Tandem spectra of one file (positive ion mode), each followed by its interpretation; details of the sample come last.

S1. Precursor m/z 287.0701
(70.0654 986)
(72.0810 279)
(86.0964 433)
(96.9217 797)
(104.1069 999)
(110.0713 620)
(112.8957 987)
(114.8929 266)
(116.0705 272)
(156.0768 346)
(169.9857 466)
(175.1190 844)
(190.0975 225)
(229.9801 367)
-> Fragments with one fitting formula: 116.0705 C5H10NO2+, 86.0964 C5H12N+, 72.0810 C4H10N+, 70.0654 C4H8N+. RT 15 s.

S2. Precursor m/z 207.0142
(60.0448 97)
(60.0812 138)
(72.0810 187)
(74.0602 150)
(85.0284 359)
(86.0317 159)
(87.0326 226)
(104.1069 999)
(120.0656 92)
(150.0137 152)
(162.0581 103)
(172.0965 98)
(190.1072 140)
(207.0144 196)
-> Unassigned. RT 16 s.

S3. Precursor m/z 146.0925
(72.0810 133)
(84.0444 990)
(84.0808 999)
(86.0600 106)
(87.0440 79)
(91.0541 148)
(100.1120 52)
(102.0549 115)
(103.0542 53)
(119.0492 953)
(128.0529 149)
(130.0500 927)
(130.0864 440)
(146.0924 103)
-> C5H12N3O2+; most likely C5H11N3O2 as [M+H]+. No structure assigned. Some main peaks are unassigned, so the spectrum may be mixed. RT 20 s.

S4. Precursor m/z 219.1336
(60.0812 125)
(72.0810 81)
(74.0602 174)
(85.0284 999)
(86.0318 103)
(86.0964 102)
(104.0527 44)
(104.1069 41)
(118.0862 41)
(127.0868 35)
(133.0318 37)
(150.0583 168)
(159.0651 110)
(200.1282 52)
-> C9H19N2O4+; most likely C9H18N2O4 as [M+H]+. No structure assigned. Likely class: Carboxylic acids and derivatives. RT 22 s.

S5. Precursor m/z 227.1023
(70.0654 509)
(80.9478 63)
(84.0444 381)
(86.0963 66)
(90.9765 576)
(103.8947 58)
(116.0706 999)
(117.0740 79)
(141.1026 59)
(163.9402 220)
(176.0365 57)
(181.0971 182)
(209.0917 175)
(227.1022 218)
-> Losses from the precursor: H2O to 209.0917, CH2O2 to 181.0971. [M+H]+ of C10H14N2O4; a weak lead is PyroGlu-Pro, O=C1CCC(C(=O)N2CCCC2C(=O)O)N1 or something close to it. RT 37 s.
Ranked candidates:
PyroGlu-Pro, O=C1CCC(C(=O)N2CCCC2C(=O)O)N1 as [M+H]+: 14%
CC1=NC(C(=O)N2CCCC2C(=O)O)CO1 as [M+H]+: 5%
Glu-Pro, NC(CCC(=O)O)C(=O)N1CCCC1C(=O)O as [M+H-H2O]+: 5%
none of these: 76%

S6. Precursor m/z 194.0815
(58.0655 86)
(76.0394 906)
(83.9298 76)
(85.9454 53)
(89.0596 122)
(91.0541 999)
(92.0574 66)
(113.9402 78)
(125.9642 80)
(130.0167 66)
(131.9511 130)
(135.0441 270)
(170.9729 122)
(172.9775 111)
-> [M+H]+ of C10H11NO3, probably Phenylacetylglycine, O=C(O)CNC(=O)Cc1ccccc1. Likely class: Carboxylic acids and derivatives. RT 133 s.
Ranked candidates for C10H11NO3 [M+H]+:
Phenylacetylglycine, O=C(O)CNC(=O)Cc1ccccc1: 89%
none of these: 11%

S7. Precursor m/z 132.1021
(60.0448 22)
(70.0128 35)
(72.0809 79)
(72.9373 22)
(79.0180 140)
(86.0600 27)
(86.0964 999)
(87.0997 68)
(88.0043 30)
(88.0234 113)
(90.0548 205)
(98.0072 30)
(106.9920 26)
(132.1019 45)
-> Losses from the precursor: C3H6 to 90.0548, CH2O2 to 86.0964. C6H14NO2+; most likely C6H13NO2 as [M+H]+. No structure assigned. Likely class: Carboxylic acids and derivatives. This scan alone may not settle the call. RT 185 s.
Ranked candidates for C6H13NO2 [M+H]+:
Leucine, CC(C)CC(N)C(=O)O: 45%
Isoleucine, CCC(C)C(N)C(=O)O: 7%
Norleucine, CCCCC(N)C(=O)O: 3%
none of these: 45%

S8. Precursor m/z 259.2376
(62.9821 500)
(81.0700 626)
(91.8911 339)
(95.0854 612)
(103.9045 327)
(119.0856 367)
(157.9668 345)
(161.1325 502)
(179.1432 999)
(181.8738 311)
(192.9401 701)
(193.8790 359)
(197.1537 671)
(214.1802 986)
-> Losses from the precursor: C2H7N to 214.1802. Ion formula probably C14H31N2O2+. This ion alone may not settle the call. Some main peaks are unassigned, so the spectrum may be mixed. RT 228 s.

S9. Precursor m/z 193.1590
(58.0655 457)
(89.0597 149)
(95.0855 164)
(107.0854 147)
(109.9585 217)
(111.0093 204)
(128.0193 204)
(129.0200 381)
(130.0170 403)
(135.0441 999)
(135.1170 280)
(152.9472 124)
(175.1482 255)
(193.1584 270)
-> Losses from the precursor: H2O to 175.1482. Ion formula probably C13H21O+. This scan alone may not settle the call. Some main peaks are unassigned, so the spectrum may be mixed. RT 249 s.

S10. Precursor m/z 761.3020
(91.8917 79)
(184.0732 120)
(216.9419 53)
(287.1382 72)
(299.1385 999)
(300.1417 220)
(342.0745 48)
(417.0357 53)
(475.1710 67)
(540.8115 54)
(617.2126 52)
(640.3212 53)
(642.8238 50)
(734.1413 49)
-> [M+H]+ of C39H44N4O12; a weak lead is C=CC1=C(C)C(=Cc2[nH]c(Cc3[nH]c(C=C4NC(=O)C(C)=C4C=C)c(C)c3CCC(=O)O)c(CCC(=O)OC3C(O)OC(C(=O)O)C(O)C3O)c2C)NC1=O or something close to it. RT 266 s.
Ranked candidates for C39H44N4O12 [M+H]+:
Bilirubin glucuronide, C=CC1=C(C)C(=Cc2[nH]c(Cc3[nH]c(C=C4NC(=O)C(C)=C4C=C)c(C)c3CCC(=O)O)c(CCC(=O)OC3OC(C(=O)O)C(O)C(O)C3O)c2C)NC1=O: 16%
mono(glucosyluronic acid)bilirubin, C=CC1=C(C)C(=Cc2[nH]c(Cc3[nH]c(C=C4NC(=O)C(C)=C4C=C)c(C)c3CCC(=O)OC3OC(C(=O)O)C(O)C(O)C3O)c(CCC(=O)O)c2C)NC1=O: 15%
C=CC1=C(C)C(=Cc2[nH]c(Cc3[nH]c(C=C4NC(=O)C(C)=C4C=C)c(C)c3CCC(=O)O)c(CCC(=O)OC3C(O)OC(C(=O)O)C(O)C3O)c2C)NC1=O: 5%
none of these: 64%

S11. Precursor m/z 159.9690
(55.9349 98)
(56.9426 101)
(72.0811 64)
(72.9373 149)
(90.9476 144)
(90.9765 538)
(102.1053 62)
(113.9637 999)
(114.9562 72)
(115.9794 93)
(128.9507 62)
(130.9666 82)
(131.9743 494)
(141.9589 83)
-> Reads as inorganic or metal-containing ion. RT 315 s.

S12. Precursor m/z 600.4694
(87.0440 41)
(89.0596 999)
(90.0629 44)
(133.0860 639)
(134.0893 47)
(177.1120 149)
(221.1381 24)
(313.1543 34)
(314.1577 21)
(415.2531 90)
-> [M+NH4]+ of C30H62O10; probably Polidocanol, CCCCCCCCCCCCOCCOCCOCCOCCOCCOCCOCCOCCOCCO or a near isomer. Likely class: Organooxygen compounds. RT 351 s.
Ranked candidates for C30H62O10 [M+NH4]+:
Polidocanol, CCCCCCCCCCCCOCCOCCOCCOCCOCCOCCOCCOCCOCCO: 85%
none of these: 15%

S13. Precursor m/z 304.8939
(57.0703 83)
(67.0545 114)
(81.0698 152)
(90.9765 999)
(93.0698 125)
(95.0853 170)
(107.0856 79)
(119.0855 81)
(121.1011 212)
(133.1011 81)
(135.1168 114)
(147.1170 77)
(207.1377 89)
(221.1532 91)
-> Fragments with one fitting formula: 95.0853 C7H11+, 93.0698 C7H9+, 81.0698 C6H9+, 67.0545 C5H7+, 57.0703 C4H9+. RT 393 s.

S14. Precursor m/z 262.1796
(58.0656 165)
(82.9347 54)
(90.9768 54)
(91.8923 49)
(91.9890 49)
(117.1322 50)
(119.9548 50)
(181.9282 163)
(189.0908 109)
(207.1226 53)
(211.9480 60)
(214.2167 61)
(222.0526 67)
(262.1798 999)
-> Ion formula probably C16H24NO2+. RT 497 s.

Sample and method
Source: Mus sp.
Acquired on: Q Exactive
This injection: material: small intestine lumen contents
Study: Mice GI lumen contents
Keywords: Metabolomics, Mice, Mice GI contents
